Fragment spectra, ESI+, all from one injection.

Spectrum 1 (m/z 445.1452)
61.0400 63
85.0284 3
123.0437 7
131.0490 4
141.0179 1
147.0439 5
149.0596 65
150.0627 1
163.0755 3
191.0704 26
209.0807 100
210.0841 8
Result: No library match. Tentative formulas, best first: C18H25N2O11+, score 0.79. If right, neutral C18H24N2O11, [M+H]+. Assuming C18H25N2O11+: main product ions: 209.0807 C11H13O4+, 191.0704 C11H11O3+, 149.0596 C9H9O2+, 147.0439 C9H7O2+, 123.0437 C7H7O2+. Eluted at 1.7 min.

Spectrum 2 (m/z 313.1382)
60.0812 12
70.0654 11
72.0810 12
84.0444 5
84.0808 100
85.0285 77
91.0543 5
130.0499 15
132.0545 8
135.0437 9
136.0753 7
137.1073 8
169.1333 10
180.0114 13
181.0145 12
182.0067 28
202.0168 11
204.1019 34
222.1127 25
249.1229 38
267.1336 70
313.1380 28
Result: Best ion formula, uncertain: C14H21N2O6+. This scan alone may not settle the call. Estimated probability 0.74. Eluted at 1.8 min.
Fragment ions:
313.1380 precursor
267.1336 C13H19N2O4+ loss of CH2O2
249.1229 C13H17N2O3+ loss of CH2O2 + H2O
222.1127 C12H16NO3+ loss of C2H5NO3
204.1019 C12H14NO2+ loss of C2H7NO4
169.1333 C9H17N2O+ loss of C5H4O5
137.1073 C8H13N2+ loss of C6H8O6
136.0753 C8H10NO+ loss of C6H11NO5
135.0437 C8H7O2+ loss of C6H14N2O4
130.0499 C5H8NO3+ loss of C9H13NO3
91.0543 C7H7+
85.0285 C4H5O2+
84.0808 C5H10N+
84.0444 C4H6NO+
72.0810 C4H10N+
70.0654 C4H8N+
60.0812 C3H10N+

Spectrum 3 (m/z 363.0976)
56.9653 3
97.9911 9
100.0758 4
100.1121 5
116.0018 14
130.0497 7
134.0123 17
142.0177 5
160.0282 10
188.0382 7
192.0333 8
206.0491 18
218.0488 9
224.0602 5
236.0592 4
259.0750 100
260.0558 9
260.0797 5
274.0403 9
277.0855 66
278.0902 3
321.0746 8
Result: Likely calcium adduct ion: CaC14H19N4O5+. Estimated probability 0.53. Eluted at 1.6 min.

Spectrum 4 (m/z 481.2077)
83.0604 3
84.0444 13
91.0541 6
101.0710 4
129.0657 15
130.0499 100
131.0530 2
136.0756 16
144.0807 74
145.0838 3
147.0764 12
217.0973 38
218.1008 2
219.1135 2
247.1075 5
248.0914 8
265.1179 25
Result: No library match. Tentative formulas, best first: C25H29N4O6+, score 0.32. Fragments with one fitting formula: 147.0764 C5H11N2O3+, 144.0807 C10H10N+, 136.0756 C8H10NO+, 130.0499 C5H8NO3+, 129.0657 C5H9N2O2+, 91.0541 C7H7+, 84.0444 C4H6NO+. Commonly read as 136.0756 (tyrosine immonium), though other structures fit. Eluted at 1.6 min.

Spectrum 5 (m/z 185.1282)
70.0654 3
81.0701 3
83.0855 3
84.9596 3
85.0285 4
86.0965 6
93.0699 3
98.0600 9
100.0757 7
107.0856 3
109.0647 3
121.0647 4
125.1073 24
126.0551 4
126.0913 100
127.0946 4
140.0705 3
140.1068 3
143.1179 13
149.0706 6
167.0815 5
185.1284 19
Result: Ion C9H17N2O2+, likely [M+H]+ of C9H16N2O2; structure open. Estimated probability 0.86. Eluted at 1.7 min.
Ranked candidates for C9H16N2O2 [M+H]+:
0.38 N-[3-(2-oxopyrrolidin-1-yl)propyl]acetamide, CC(=O)NCCCN1CCCC1=O
0.62 other
Fragment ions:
185.1284 precursor
143.1179 C7H15N2O+ loss of C2H2O
126.0913 C7H12NO+ loss of C2H5NO
125.1073 C7H13N2+ loss of C2H4O2
121.0647 C8H9O+ loss of CH8N2O
100.0757 C5H10NO+ loss of C4H7NO
98.0600 C5H8NO+ loss of C4H9NO
86.0965 C5H12N+ loss of C4H5NO2

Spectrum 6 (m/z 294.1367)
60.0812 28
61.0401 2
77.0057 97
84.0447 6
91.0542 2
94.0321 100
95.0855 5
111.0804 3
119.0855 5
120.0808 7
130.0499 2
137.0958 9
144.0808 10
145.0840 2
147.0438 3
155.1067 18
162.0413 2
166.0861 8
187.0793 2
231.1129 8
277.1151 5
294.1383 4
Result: Ion C12H24NO5S+, likely [M+H]+ of C12H23NO5S; structure open. This scan alone may not settle the call. Estimated probability 0.81. Eluted at 1.8 min.
Fragment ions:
294.1383 precursor
166.0861 C9H12NO2+ loss of C3H12O3S
155.1067 C9H15O2+ loss of C3H9NO3S
144.0808 C10H10N+ loss of C2H14O5S
137.0958 C9H13O+ loss of C3H11NO4S
120.0808 C8H10N+ loss of C4H14O5S
119.0855 C9H11+ loss of C3H13NO5S
95.0855 C7H11+ loss of C5H13NO5S
94.0321 C2H8NOS+
84.0447 C4H6NO+
77.0057 C2H5OS+
60.0812 C3H10N+

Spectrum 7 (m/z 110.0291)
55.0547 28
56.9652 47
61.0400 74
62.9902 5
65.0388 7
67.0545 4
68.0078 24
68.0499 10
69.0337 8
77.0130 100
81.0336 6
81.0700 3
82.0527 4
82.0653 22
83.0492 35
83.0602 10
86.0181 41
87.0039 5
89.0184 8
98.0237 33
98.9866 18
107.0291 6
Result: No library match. No formula scored well. Eluted at 1.7 min.

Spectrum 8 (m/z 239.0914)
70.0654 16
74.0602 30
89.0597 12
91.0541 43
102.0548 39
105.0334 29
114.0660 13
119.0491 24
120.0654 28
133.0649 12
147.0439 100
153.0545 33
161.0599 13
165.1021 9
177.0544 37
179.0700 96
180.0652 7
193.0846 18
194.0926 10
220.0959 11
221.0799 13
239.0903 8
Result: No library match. No formula scored well. Neutral losses: H2O to 221.0799, C2H4O2 to 179.0700. Fragments with one fitting formula: 165.1021 C9H13N2O+, 153.0545 C8H9O3+, 120.0654 C4H10NO3+, 114.0660 C4H8N3O+, 102.0548 C4H8NO2+, 91.0541 C7H7+, 89.0597 C4H9O2+, 74.0602 C3H8NO+, 70.0654 C4H8N+. Commonly read as 91.0541 (benzyl or tropylium), 70.0654 (proline immonium), though other structures fit. Eluted at 1.7 min.

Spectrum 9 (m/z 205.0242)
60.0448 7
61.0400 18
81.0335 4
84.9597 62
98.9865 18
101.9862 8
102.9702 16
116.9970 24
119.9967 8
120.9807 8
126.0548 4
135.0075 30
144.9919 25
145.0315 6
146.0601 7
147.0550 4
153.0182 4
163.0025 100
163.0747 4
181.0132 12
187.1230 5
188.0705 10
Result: Likely calcium adduct ion: CaC3H9N4O4+. Estimated probability 0.82. Eluted at 1.8 min.

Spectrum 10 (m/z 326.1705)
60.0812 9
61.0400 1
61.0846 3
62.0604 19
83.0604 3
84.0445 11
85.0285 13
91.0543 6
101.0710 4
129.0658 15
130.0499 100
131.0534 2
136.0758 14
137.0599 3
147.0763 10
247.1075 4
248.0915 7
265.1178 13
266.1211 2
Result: Best ion formula, uncertain: C15H24N3O5+. This ion alone may not settle the call. Estimated probability 0.81. Eluted at 1.7 min.
Fragment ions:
265.1178 C13H17N2O4+ loss of C2H7NO
248.0915 C13H14NO4+ loss of C2H10N2O
147.0763 C5H11N2O3+ loss of C10H13NO2
136.0758 C8H10NO+ loss of C7H14N2O4
130.0499 C5H8NO3+ loss of C10H16N2O2
129.0658 C5H9N2O2+ loss of C10H15NO3
91.0543 C7H7+
85.0285 C4H5O2+
84.0445 C4H6NO+
62.0604 C2H8NO+
60.0812 C3H10N+

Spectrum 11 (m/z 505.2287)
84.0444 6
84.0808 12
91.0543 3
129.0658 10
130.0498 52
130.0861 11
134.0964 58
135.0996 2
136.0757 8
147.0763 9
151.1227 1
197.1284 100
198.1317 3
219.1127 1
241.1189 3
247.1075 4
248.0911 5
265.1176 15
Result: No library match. Tentative formulas, best first: C24H33N4O8+, score 0.22. Fragments with one fitting formula: 147.0763 C5H11N2O3+, 136.0757 C8H10NO+, 134.0964 C9H12N+, 130.0861 C6H12NO2+, 130.0498 C5H8NO3+, 129.0658 C5H9N2O2+, 84.0808 C5H10N+, 84.0444 C4H6NO+. Eluted at 1.6 min.

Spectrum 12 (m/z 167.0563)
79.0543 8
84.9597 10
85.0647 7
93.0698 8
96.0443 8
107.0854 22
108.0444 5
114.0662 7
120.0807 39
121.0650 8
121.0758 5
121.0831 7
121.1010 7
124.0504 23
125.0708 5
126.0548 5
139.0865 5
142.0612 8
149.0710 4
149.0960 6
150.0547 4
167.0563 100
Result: Ion C6H7N4O2+, likely [M+H]+ of C6H6N4O2; structure open. Eluted at 1.7 min.

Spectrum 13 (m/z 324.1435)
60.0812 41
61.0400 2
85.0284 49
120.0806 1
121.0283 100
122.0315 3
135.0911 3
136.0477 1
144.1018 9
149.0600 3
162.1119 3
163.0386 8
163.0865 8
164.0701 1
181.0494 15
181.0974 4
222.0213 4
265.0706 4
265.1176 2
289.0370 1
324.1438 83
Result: Best ion formula, uncertain: C16H22NO6+. Estimated probability 0.88. Eluted at 1.8 min.
Fragment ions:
324.1438 precursor
265.0706 C13H13O6+ loss of C3H9N
181.0494 C9H9O4+ loss of C7H13NO2
163.0386 C9H7O3+ loss of C7H15NO3
144.1018 C7H14NO2+ loss of C9H8O4
121.0283 C7H5O2+
85.0284 C4H5O2+
60.0812 C3H10N+

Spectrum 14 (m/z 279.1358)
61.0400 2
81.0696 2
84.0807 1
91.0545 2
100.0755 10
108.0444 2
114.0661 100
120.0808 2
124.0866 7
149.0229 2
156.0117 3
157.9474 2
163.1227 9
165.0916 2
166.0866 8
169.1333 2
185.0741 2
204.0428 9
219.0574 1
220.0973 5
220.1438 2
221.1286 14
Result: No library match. No formula scored well. Fragments with one fitting formula: 166.0866 C9H12NO2+, 163.1227 C10H15N2+, 124.0866 C6H10N3+, 100.0755 C5H10NO+. Eluted at 1.7 min.

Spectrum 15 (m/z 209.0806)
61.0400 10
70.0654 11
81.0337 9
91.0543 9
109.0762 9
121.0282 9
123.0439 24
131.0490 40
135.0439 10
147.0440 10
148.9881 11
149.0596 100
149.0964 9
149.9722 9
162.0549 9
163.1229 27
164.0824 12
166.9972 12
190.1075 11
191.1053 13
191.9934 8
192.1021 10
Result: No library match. No formula scored well. Neutral losses: C2H4O2 to 149.0596. Fragments with one fitting formula: 149.0964 C10H13O+, 123.0439 C7H7O2+, 91.0543 C7H7+, 81.0337 C5H5O+, 70.0654 C4H8N+. Eluted at 1.8 min.

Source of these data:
Organism: Homo sapiens
MS platform: Q Exactive
Clinical group: no diabetes, overweight
Material: urine
Method: C18 RP-UHPLC, positive mode, Q Exactive
Title: IIN - Seed Urine Data
Repository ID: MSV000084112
